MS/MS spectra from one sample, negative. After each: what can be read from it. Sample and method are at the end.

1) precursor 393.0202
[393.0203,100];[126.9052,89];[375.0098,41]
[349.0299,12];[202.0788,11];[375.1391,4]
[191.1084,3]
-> Neutral losses: H2O to 375.0098, CO2 to 349.0299.

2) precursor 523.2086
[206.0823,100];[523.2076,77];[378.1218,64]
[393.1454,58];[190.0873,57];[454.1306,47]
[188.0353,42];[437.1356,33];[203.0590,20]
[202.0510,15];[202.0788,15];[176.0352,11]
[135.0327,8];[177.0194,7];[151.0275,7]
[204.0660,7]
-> Best ion formula, uncertain: C28H31N2O8-. Confidence 0.51.
Annotated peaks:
- 176.0352 C9H6NO3-
- 177.0194 C9H5O4-
- 188.0353 C10H6NO3-
- 190.0873 C11H12NO2-
- 202.0510 C11H8NO3-
- 203.0590 C11H9NO3-•
- 204.0660 C11H10NO3-
- 206.0823 C11H12NO3-
- 378.1218 C21H18N2O5-•
- 393.1454 C22H21N2O5-
- 437.1356 C23H21N2O7- (C5H10O lost)
- 523.2076 C28H31N2O8- precursor

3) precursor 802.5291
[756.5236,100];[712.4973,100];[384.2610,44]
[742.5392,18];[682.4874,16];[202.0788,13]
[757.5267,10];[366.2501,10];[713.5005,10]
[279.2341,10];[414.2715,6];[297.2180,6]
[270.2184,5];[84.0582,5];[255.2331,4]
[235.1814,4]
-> Best ion formula, uncertain: C38H72N7O11-. Confidence 0.89.
Annotated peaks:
- 235.1814 C14H23N2O-
- 255.2331 C16H31O2-
- 270.2184 C14H28N3O2-
- 297.2180 C16H29N2O3-
- 712.4973 C35H66N7O8- (C3H6O3 lost)
- 756.5236 C37H70N7O9- (CH2O2 lost)

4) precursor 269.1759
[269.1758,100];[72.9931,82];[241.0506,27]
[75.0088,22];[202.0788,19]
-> Likely formula C15H26O4 ([M-H]-, ion C15H25O4-). Confidence 0.71.
Annotated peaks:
- 72.9931 C2HO3-
- 75.0088 C2H3O3-
- 269.1758 C15H25O4- precursor

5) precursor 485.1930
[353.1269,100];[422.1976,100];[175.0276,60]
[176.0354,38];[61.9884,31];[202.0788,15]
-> Candidate ion formulas, none certain: C25H29N2O8-, score 0.82.

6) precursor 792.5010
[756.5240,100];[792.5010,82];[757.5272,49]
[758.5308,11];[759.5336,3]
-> Likely formula C37H71N7O9 ([M+Cl]-, ion C37H71ClN7O9-). Another ion of the same compound would help confirm this. Confidence 0.82.
Annotated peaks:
- 756.5240 C37H70N7O9- (HCl lost)
- 792.5010 C37H71ClN7O9- precursor

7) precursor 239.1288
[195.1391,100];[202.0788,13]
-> Likely formula C13H20O4 ([M-H]-, ion C13H19O4-). This scan alone may not settle the call. Confidence 0.87.
Annotated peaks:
- 195.1391 C12H19O2- (CO2 lost)

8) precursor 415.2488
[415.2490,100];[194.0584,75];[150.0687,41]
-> Likely formula C25H36O5 ([M-H]-, ion C25H35O5-). Likely class: Prenol lipids. Confidence 0.98.
Ranked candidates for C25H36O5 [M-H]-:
- CC(=CCC1(C)C(=O)C(C)=C(O)C(C(=O)O)=C1C)CCC=C(C)CCC1OC1(C)C (21%)
- COC(=O)C1=C(C)C(C)(CC=C(C)CCC=C(C)CCC2OC2(C)C)C(=O)C=C1O (4%)
- CC1=C2OC3(CC2(C)C(C)=C(C(=O)O)C1=O)C(C)CCC1C(C)(C)C(O)CCC13C (3%)
- other (72%)
Annotated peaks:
- 150.0687 C9H10O2-•
- 194.0584 C10H10O4-•
- 415.2490 C25H35O5- precursor

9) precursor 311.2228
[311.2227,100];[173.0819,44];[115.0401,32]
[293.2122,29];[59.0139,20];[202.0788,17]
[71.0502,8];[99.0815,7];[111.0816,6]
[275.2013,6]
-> A weak lead: FA 18:2;O2, C18H32O4, [M-H]-. Confidence 0.69.
Annotated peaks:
- 59.0139 C2H3O2-
- 71.0502 C4H7O-
- 99.0815 C6H11O-
- 111.0816 C7H11O-
- 115.0401 C5H7O3-
- 173.0819 C8H13O4-
- 275.2013 C18H27O2- (2 H2O lost)
- 293.2122 C18H29O3- (H2O lost)
- 311.2227 C18H31O4- precursor

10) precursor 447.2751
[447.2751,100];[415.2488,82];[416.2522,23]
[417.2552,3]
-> Likely formula C26H40O6 ([M-H]-, ion C26H39O6-). Confidence 0.80.
Annotated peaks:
- 415.2488 C25H35O5- (CH4O lost)
- 447.2751 C26H39O6- precursor

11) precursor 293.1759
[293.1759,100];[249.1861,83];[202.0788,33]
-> Likely formula C17H26O4 ([M-H]-, ion C17H25O4-). This scan alone may not settle the call. Confidence 0.88.
Annotated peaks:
- 249.1861 C16H25O2- (CO2 lost)
- 293.1759 C17H25O4- precursor

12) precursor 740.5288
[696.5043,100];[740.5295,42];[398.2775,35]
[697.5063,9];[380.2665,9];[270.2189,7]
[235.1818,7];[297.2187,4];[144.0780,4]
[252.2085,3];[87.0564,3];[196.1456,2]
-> Best ion formula, uncertain: C37H70N7O8-.

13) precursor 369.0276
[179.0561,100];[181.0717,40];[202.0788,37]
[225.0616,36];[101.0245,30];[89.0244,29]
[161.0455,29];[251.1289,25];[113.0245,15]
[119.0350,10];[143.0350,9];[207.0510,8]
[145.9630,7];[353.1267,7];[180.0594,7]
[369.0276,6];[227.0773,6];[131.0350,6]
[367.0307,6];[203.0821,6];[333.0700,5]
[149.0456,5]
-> Small ions: 161.0455 C6H9O5-, 143.0350 C6H7O4-, 131.0350 C5H7O4-, 119.0350 C4H7O4-, 113.0245 C5H5O3-, 101.0245 C4H5O3-, 89.0244 C3H5O3-.

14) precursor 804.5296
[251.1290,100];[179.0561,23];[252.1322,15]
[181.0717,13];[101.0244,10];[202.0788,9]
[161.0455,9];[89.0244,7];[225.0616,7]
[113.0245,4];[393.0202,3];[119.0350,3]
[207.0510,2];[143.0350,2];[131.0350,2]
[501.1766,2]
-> Small ions: 161.0455 C6H9O5-, 101.0244 C4H5O3-, 89.0244 C3H5O3-.

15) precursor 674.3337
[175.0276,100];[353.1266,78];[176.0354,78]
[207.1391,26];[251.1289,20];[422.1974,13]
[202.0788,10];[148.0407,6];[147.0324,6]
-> Candidate ion formulas, none certain: C39H48NO9-, score 0.77. If right, neutral C39H49NO9, [M-H]-. Under C39H48NO9-: fragments: 422.1974 C25H28NO5-, 251.1289 C14H19O4-, 207.1391 C13H19O2-, 176.0354 C9H6NO3-, 148.0407 C8H6NO2-.
